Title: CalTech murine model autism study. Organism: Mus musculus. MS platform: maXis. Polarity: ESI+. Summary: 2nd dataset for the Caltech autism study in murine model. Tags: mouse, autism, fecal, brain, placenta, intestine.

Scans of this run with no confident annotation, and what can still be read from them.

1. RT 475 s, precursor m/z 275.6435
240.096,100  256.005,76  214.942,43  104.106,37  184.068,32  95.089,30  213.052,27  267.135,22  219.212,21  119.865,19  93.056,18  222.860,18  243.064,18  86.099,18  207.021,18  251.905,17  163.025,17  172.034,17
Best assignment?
No confident match or formula.

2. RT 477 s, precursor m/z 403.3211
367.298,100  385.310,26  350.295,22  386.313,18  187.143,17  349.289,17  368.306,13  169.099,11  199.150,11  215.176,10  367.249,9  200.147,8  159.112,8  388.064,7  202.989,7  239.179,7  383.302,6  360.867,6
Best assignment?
Mass differences fit H2O to 385.310, 2 H2O to 367.298, 3 H2O to 349.289. By mass alone: 159.112 C7H15N2O2+. Tentative formulas, best first: C26H43O3+, score 0.21.

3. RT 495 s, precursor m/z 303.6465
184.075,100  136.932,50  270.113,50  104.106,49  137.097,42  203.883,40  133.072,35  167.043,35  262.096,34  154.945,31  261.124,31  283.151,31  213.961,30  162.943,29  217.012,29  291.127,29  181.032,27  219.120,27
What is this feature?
Unknown.

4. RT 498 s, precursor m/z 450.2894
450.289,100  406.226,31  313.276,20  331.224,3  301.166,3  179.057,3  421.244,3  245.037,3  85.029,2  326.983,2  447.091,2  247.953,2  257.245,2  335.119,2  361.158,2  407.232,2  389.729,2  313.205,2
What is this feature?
Ion formula probably C31H36N3+. (p = 0.84).
Annotated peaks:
m/z 450.289 precursor
m/z 406.226 C28H28N3+ loss of C3H8

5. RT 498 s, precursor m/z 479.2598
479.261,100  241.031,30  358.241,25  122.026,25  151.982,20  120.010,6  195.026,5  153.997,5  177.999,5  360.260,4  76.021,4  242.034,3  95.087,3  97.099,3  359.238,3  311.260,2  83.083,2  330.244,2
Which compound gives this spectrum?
Ion formula C22H43N2O5S2+; adduct and structure open. Class: Carboxylic acids and derivatives. (p = 0.99).
Annotated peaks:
m/z 479.261 precursor
m/z 330.244 C18H36NO2S+
m/z 195.026 C13H7S+
m/z 177.999 C5H8NO2S2+
m/z 151.982 C3H6NO2S2+
m/z 122.026 C3H8NO2S+
m/z 120.010 C3H6NO2S+
m/z 76.021 C2H6NS+

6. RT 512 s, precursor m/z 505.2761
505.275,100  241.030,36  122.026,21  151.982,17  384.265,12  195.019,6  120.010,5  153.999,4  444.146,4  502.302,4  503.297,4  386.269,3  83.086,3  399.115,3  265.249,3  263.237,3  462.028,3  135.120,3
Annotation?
Ion formula probably C26H42NaO8+.

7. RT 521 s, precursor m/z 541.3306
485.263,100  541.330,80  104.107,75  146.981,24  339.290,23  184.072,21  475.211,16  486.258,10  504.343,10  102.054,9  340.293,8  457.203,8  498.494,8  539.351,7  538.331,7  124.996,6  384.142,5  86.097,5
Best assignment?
By mass alone: 104.107 C5H14NO+, 102.054 C4H8NO2+.

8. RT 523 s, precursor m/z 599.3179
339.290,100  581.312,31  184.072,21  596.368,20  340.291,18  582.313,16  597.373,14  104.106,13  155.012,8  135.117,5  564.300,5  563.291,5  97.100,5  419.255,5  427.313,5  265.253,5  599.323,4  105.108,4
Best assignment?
Ion formula probably C27H52O12P+. This scan alone may not settle the call.

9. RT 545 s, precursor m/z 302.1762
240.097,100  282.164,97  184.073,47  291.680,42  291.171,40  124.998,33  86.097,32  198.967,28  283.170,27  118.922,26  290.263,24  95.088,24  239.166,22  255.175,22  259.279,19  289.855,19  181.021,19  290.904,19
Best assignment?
By mass alone: 86.097 C5H12N+.

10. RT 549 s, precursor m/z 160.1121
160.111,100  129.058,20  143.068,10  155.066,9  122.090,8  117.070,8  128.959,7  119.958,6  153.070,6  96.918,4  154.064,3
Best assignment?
Ion formula probably C11H14N+. Another ion of the same compound would help confirm this.

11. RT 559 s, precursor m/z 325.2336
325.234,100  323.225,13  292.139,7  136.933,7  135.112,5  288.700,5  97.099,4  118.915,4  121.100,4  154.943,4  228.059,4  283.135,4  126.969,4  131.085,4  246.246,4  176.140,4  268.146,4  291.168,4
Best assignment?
By mass alone: 135.112 C5H15N2O2+, 121.100 C9H13+.

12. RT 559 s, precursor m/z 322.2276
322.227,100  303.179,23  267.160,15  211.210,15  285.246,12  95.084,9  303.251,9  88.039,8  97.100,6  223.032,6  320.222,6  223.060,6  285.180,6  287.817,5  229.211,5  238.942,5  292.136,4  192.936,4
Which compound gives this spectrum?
By mass alone: 97.100 C7H13+, 95.084 C7H11+, 88.039 C3H6NO2+.

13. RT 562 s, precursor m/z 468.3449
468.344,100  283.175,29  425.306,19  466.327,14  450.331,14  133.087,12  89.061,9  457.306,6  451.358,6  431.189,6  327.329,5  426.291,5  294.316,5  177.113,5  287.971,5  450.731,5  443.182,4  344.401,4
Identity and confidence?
Ion formula probably C23H51NO6P+. This scan alone may not settle the call.

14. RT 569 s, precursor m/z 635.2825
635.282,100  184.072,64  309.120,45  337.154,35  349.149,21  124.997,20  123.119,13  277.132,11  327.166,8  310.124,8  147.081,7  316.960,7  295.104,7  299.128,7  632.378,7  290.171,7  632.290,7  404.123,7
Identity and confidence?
Unassigned.

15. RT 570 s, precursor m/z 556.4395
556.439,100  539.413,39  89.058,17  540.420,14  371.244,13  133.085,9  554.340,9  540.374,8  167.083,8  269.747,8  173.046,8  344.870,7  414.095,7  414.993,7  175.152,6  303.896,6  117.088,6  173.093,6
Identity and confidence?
Ion formula probably C28H62NO9+. This scan alone may not settle the call.
